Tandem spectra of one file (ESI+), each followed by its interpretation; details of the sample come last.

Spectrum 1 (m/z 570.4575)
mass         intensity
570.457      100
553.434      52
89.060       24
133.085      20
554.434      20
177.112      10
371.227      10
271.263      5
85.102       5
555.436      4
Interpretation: The ion is C29H64NO9+. This scan alone may not settle the call. Observed at 6.9 min.

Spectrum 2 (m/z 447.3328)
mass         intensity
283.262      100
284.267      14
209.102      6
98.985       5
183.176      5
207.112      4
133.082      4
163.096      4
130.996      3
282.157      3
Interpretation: Best ion formula, uncertain: C24H47O7+. This scan alone may not settle the call. Observed at 7.5 min.
Structure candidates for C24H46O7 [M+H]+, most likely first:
- 2-[2-[2-(2-hexadecanoyloxyethoxy)ethoxy]ethoxy]acetic acid, CCCCCCCCCCCCCCCC(=O)OCCOCCOCCOCC(=O)O (0.15)
- CCCCCCC(O)CCCCCCCCCCC(=O)OC(CO)C1OCC(O)C1O (0.03)
- CCCCCCCCCCCCCCCC(=O)OCCOCC(O)C1OCC(O)C1O (0.03)
- none of these (0.79)

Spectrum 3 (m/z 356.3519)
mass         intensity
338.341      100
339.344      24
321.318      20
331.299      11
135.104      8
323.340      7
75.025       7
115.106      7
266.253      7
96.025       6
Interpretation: Precursor loses H2O to 338.341. C22H46NO2+; most likely C22H45NO2 as [M+H]+. No structure assigned. Observed at 7.1 min.

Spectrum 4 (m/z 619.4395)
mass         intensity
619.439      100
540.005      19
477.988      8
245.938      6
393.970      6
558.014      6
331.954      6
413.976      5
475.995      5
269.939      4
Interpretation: The ion is C31H64NaO10+. This ion alone may not settle the call. Observed at 6.9 min.

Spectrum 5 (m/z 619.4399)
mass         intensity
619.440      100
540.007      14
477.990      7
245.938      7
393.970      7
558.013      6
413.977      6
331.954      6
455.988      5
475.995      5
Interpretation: The ion is C31H64NaO10+. This ion alone may not settle the call. Observed at 6.9 min.

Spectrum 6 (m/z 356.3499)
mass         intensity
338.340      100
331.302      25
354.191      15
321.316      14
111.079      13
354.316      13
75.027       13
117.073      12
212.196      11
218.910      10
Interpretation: Precursor loses H2O to 338.340. C22H46NO2+; most likely C22H45NO2 as [M+H]+. No structure assigned. This scan alone may not settle the call. Observed at 7.0 min.
Structure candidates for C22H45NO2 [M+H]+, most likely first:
- 6-(hexadecylamino)hexanoic acid, CCCCCCCCCCCCCCCCNCCCCCC(=O)O (0.04)
- N-butyl-12-hydroxyoctadecanamide, CCCCCCC(O)CCCCCCCCCCC(=O)NCCCC (0.03)
- N-(4-hydroxybutyl)octadecanamide, CCCCCCCCCCCCCCCCCC(=O)NCCCCO (0.03)
- none of these (0.90)

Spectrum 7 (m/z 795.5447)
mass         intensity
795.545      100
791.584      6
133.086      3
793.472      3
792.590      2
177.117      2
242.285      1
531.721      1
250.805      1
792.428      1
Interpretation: Best ion formula, uncertain: C39H80NaO14+. This ion alone may not settle the call. Observed at 6.8 min.

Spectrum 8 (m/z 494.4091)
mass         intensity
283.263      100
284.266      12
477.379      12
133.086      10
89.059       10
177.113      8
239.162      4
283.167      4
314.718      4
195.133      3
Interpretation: The ion is C26H56NO7+. Much of the strong signal is not assigned to this ion. Observed at 7.5 min.

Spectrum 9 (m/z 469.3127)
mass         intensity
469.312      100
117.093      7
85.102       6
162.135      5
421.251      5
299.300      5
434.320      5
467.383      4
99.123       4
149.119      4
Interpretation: Best ion formula, uncertain: C26H45O7+. This scan alone may not settle the call. Observed at 7.5 min.

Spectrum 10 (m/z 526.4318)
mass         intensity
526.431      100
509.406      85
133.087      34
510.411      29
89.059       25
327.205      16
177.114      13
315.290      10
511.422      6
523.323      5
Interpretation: Precursor loses NH3 to 509.406. C27H60NO8+; most likely C27H56O8 as [M+NH4]+. No structure assigned. Likely class: Organooxygen compounds. Observed at 6.9 min.
Structure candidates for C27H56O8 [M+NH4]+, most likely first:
- CCCCCCCCCCCCCOCCOCCOCCOCCOCCOCCOCCO (0.23)
- CC(C)CCCCCCCCCCOCCOCCOCCOCCOCCOCCOCCO (0.16)
- none of these (0.61)

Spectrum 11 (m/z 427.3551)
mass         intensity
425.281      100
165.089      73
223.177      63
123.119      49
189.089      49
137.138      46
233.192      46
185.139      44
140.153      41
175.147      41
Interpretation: The ion is C29H47O2+. This scan alone may not settle the call. Observed at 7.4 min.

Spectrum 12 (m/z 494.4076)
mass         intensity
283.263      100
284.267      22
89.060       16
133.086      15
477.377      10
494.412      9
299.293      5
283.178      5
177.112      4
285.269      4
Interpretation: Fragment formulas: 477.377 C26H53O7+, 299.293 C19H39O2+. The ion is C26H56NO7+. Much of the strong signal is not assigned to this ion. Observed at 7.6 min.

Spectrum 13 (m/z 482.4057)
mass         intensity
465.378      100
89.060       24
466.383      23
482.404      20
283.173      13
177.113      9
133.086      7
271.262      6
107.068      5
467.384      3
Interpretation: Precursor loses NH3 to 465.378. Assigned ions: 465.378 C25H53O7+, 283.173 C12H27O7+. C25H56NO7+; most likely C25H52O7 as [M+NH4]+. No structure assigned. Likely class: Organooxygen compounds. Observed at 6.9 min.
Structure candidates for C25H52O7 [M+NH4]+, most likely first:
- CCCCCCCCCCCCCOCCOCCOCCOCCOCCOCCO (0.33)
- CC(C)CCCCCCCCCCOCCOCCOCCOCCOCCOCCO (0.15)
- none of these (0.52)

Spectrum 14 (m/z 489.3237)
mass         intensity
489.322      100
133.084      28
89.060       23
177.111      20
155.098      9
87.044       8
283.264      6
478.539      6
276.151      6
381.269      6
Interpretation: By mass alone: 89.060 C4H9O2+, 87.044 C4H7O2+. Possible markers: 89.060 (polyethylene glycol unit). Observed at 7.3 min.

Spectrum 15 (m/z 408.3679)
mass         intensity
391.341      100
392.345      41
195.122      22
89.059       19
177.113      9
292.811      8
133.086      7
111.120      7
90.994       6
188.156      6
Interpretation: Precursor loses NH3 to 391.341. Best ion formula, uncertain: C22H50NO5+. This scan alone may not settle the call. Observed at 7.3 min.
Structure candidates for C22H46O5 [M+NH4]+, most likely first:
- 2-[2-[2-(2-tetradecoxyethoxy)ethoxy]ethoxy]ethanol, CCCCCCCCCCCCCCOCCOCCOCCOCCO (0.24)
- none of these (0.76)

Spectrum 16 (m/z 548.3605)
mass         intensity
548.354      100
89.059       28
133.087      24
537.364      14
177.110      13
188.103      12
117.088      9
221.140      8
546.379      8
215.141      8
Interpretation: By mass alone: 89.059 C4H9O2+. Possible markers: 89.059 (polyethylene glycol unit). Observed at 7.0 min.

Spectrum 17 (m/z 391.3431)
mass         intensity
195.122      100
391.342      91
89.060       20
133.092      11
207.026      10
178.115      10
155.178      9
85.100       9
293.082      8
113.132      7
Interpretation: C22H47O5+; most likely C22H46O5 as [M+H]+. No structure assigned. This scan alone may not settle the call. Observed at 7.3 min.
Structure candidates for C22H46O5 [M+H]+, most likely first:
- 2-[2-[2-(2-tetradecoxyethoxy)ethoxy]ethoxy]ethanol, CCCCCCCCCCCCCCOCCOCCOCCOCCO (0.29)
- 2-[2-[2-(2-tetradecan-6-yloxyethoxy)ethoxy]ethoxy]ethanol, CCCCCCCCC(CCCCC)OCCOCCOCCOCCO (0.04)
- none of these (0.67)

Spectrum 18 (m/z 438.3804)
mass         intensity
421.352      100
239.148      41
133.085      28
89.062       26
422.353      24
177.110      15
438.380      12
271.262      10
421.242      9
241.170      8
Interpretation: Precursor loses NH3 to 421.352. Best ion formula, uncertain: C23H52NO6+. The call may need more than this one scan. Observed at 7.0 min.
Structure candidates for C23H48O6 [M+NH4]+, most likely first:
- 2-[2-[2-[2-(2-tridecoxyethoxy)ethoxy]ethoxy]ethoxy]ethanol, CCCCCCCCCCCCCOCCOCCOCCOCCOCCO (0.13)
- none of these (0.87)

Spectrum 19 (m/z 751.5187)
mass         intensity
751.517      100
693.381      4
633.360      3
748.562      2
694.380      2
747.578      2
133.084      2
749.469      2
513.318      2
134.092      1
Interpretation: Best ion formula, uncertain: C37H76NaO13+. This ion alone may not settle the call. Observed at 6.8 min.

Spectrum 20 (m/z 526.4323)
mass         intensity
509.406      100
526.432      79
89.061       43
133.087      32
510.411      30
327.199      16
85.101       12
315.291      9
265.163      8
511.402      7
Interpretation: Precursor loses NH3 to 509.406. Best ion formula, uncertain: C27H60NO8+. This ion alone may not settle the call. Observed at 6.9 min.

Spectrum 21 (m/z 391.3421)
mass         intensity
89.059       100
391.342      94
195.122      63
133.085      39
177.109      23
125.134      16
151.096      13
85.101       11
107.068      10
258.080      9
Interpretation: C22H47O5+; most likely C22H46O5 as [M+H]+. No structure assigned. This scan alone may not settle the call. Observed at 7.3 min.
Structure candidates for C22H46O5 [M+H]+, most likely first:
- 2-[2-[2-(2-tetradecoxyethoxy)ethoxy]ethoxy]ethanol, CCCCCCCCCCCCCCOCCOCCOCCOCCO (0.29)
- 2-[2-[2-(2-tetradecan-6-yloxyethoxy)ethoxy]ethoxy]ethanol, CCCCCCCCC(CCCCC)OCCOCCOCCOCCO (0.04)
- none of these (0.67)

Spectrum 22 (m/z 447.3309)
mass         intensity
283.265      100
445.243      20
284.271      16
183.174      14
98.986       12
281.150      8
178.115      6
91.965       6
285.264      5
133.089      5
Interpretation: Best ion formula, uncertain: C24H47O7+. This scan alone may not settle the call. Observed at 7.5 min.

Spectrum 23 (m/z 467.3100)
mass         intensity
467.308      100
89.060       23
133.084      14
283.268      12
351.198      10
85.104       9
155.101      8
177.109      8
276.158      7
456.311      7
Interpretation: By mass alone: 89.060 C4H9O2+. Possible markers: 89.060 (polyethylene glycol unit). Observed at 7.4 min.

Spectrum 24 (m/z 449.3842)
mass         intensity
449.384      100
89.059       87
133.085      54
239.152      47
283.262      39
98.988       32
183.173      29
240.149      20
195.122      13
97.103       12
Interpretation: Fragments: 195.122 C8H19O5+, 183.173 C12H23O+. Best ion formula, uncertain: C25H53O6+. Observed at 7.6 min.

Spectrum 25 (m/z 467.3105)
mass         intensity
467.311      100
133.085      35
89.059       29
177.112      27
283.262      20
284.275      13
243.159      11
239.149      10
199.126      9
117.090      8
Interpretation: Best ion formula, uncertain: C23H48O7P+. This scan alone may not settle the call. Observed at 7.4 min.
Structure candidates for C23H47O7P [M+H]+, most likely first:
- CCCCCCCCCCCCCCCCCCOCC(COP(=O)(O)C(=O)O)OC (0.24)
- [(2S)-3-methoxy-2-octadecoxypropoxy]carbonylphosphonic acid, CCCCCCCCCCCCCCCCCCOC(COC)COC(=O)P(=O)(O)O (0.03)
- none of these (0.73)

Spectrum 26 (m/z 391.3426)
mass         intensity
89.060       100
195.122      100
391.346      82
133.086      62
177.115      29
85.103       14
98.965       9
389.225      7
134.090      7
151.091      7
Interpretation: By mass alone: 89.060 C4H9O2+. Possible markers: 89.060 (polyethylene glycol unit). Ranked ion formulas (unconfirmed): C22H47O5+ 0.40. Observed at 7.3 min.

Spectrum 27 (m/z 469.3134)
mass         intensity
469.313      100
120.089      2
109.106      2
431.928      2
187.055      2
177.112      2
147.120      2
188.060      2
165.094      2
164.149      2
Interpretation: Best ion formula, uncertain: C26H45O7+. This scan alone may not settle the call. Observed at 7.5 min.

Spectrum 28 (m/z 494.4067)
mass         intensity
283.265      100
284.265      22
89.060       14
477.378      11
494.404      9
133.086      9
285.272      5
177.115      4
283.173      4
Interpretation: Precursor loses NH3 to 477.378. Fragments: 477.378 C26H53O7+, 283.173 C12H27O7+. The ion is C26H56NO7+. Much of the strong signal is not assigned to this ion. Observed at 7.5 min.

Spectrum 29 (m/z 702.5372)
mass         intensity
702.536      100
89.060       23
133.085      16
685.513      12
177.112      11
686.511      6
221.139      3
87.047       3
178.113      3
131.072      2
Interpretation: C35H76NO12+; most likely C35H72O12 as [M+NH4]+. No structure assigned. This scan alone may not settle the call. Observed at 6.8 min.
Structure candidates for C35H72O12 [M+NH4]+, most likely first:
- CCCCCCCCCCCCCOCCOCCOCCOCCOCCOCCOCCOCCOCCOCCOCCO (0.13)
- CC(C)CCCCCCCCCCOCCOCCOCCOCCOCCOCCOCCOCCOCCOCCOCCO (0.05)
- none of these (0.82)

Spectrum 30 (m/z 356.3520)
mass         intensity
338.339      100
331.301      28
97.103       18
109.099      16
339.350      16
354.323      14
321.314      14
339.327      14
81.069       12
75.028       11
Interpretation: Precursor loses H2O + NH3 to 321.314. C22H46NO2+; most likely C22H45NO2 as [M+H]+. No structure assigned. Observed at 7.1 min.

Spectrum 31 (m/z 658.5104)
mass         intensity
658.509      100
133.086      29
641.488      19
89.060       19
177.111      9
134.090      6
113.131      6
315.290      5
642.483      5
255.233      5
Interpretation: Assigned ions: 113.131 C8H17+, 89.060 C4H9O2+. [M+NH4]+ of C33H68O11; a weak lead is C13-Alcohol-10-ethoxylate, CCCCCCCCCCCCCOCCOCCOCCOCCOCCOCCOCCOCCOCCOCCO or something close to it. Likely class: Organooxygen compounds. Observed at 6.8 min.
Structure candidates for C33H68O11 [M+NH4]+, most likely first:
- C13-Alcohol-10-ethoxylate, CCCCCCCCCCCCCOCCOCCOCCOCCOCCOCCOCCOCCOCCOCCO (0.40)
- CC(C)CCCCCCCCCCOCCOCCOCCOCCOCCOCCOCCOCCOCCOCCO (0.07)
- none of these (0.53)

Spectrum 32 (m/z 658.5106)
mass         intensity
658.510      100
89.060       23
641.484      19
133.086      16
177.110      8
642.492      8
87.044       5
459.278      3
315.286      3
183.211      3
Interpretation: Precursor loses NH3 to 641.484. Fragment formulas: 641.484 C33H69O11+, 459.278 C20H43O11+, 89.060 C4H9O2+, 87.044 C4H7O2+. [M+NH4]+ of C33H68O11; a weak lead is C13-Alcohol-10-ethoxylate, CCCCCCCCCCCCCOCCOCCOCCOCCOCCOCCOCCOCCOCCOCCO or something close to it. Likely class: Organooxygen compounds. Observed at 6.8 min.
Structure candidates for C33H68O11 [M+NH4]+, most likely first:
- C13-Alcohol-10-ethoxylate, CCCCCCCCCCCCCOCCOCCOCCOCCOCCOCCOCCOCCOCCOCCO (0.40)
- CC(C)CCCCCCCCCCOCCOCCOCCOCCOCCOCCOCCOCCOCCOCCO (0.07)
- none of these (0.53)

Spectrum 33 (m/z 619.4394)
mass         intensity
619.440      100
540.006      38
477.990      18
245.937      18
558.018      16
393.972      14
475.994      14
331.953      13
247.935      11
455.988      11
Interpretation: The ion is C31H64NaO10+. This ion alone may not settle the call. Much of the strong signal is not assigned to this ion. Observed at 6.9 min.

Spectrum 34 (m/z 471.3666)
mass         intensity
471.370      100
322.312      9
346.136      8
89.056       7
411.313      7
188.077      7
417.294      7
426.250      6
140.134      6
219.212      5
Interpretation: Best ion formula, uncertain: C27H51O6+. This scan alone may not settle the call. Observed at 7.4 min.

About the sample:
Organism or sample type: Homo sapiens
Acquired on: maXis
Study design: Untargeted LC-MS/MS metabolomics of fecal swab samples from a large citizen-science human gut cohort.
Clinical group: healthy
Material: feces
Extract: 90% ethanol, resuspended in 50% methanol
Project: AmericanGut3K dataset
